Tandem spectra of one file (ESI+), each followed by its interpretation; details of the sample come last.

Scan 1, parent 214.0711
over 33%: 116.0706 [C5H10NO2+], 139.0407, 156.0657 [C7H10NO3+]
8 to 33%: 76.0397 [C2H6NO2+], 84.9606, 85.0293 [C4H5O2+], 86.0967, 97.0293 [C5H5O2+], 108.0818 [C7H10N+], 110.0602 [C6H8NO+], 113.9649, 121.0651 [C8H9O+], 122.0682, 124.0406, 126.0566, 126.0927, 138.0552 [C7H8NO2+], 139.0282, 148.0410, 154.0497 [C7H8NO3+], 157.0710, 168.0675, 170.1201, 173.0943, 179.0361, 181.0970, 200.0583, 214.0713 [C9H12NO5+ precursor]
Call: C9H12NO5+; most likely C9H11NO5 as [M+H]+. No structure assigned. It comes off at 31 s.

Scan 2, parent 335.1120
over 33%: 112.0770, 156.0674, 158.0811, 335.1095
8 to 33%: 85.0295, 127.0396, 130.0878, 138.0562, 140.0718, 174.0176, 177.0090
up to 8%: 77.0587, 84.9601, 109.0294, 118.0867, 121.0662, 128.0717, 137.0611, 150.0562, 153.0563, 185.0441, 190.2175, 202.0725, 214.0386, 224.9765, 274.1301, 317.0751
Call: Small ions: 127.0396 C6H7O3+, 118.0867 C5H12NO2+, 109.0294 C6H5O2+. It comes off at 35 s.

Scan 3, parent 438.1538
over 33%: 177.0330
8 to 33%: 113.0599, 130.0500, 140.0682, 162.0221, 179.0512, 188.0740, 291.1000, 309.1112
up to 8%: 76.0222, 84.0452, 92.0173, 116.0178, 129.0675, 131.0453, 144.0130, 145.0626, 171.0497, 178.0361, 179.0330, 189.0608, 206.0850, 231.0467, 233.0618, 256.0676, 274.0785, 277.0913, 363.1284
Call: Losses from the precursor: C5H7NO3 to 309.1112. Small ions: 130.0500 C5H8NO3+, 84.0452 C4H6NO+. It comes off at 36 s.

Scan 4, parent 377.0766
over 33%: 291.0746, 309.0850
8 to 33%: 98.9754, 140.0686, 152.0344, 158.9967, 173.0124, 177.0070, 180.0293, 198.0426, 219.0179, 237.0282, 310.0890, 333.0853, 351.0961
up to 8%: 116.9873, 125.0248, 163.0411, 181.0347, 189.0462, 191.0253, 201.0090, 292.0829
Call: Losses from the precursor: C3H2O3 to 291.0746. Tentative formulas, best first: C12H17N4O8S+ 0.23. It comes off at 39 s.

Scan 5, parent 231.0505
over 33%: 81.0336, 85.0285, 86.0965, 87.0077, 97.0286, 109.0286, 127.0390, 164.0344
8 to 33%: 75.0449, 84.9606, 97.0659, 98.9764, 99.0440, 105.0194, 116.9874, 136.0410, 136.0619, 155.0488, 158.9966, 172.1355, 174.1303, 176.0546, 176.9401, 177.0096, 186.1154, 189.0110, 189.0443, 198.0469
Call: Small ions: 87.0077 C3H3O3+, 85.0285 C4H5O2+, 75.0449 C3H7O2+. It comes off at 40 s.

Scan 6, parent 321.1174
over 33%: 81.0337 [C5H5O+], 85.0285 [C4H5O2+], 97.0285 [C5H5O2+], 99.0441 [C5H7O2+], 101.0598 [C5H9O2+], 109.0285 [C6H5O2+], 127.0390 [C6H7O3+]
8 to 33%: 87.0078 [C3H3O3+], 128.0425, 130.0500, 181.0861 [C10H13O3+], 193.0637, 199.0964 [C10H15O4+], 213.0400, 231.0500 [C9H11O7+]
up to 8%: 84.0447, 105.0194, 105.0709 [C8H9+], 110.0330, 111.0452, 121.0663, 122.0963, 145.0513, 157.0879, 161.0734, 185.0447 [C8H9O5+], 285.1008, 303.1066 [C13H19O8+]
Call: C13H21O9+; most likely C13H20O9 as [M+H]+. No structure assigned. It comes off at 43 s.

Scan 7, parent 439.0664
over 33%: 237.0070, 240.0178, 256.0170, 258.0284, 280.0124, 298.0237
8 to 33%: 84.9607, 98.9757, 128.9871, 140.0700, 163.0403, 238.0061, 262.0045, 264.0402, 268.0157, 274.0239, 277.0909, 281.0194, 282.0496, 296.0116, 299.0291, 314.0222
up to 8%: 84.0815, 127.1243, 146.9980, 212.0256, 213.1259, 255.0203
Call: Probably not a sample metabolite as such: iron adduct ion, FeC16H24O9Na+. It comes off at 48 s.

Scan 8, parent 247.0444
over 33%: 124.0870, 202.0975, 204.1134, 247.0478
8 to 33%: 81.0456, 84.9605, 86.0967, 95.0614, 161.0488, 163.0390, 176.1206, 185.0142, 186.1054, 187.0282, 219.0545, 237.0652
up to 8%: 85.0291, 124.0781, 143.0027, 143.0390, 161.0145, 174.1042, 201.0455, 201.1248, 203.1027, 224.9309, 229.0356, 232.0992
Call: Small ions: 95.0614 C5H7N2+, 81.0456 C4H5N2+. It comes off at 56 s.

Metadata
Species: Zea mays
Acquired on: Q-Exactive
Preparation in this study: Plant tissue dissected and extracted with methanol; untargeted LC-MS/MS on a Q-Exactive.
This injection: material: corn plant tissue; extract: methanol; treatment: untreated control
Data set: Corn-Bacillus Interaction V
Keywords: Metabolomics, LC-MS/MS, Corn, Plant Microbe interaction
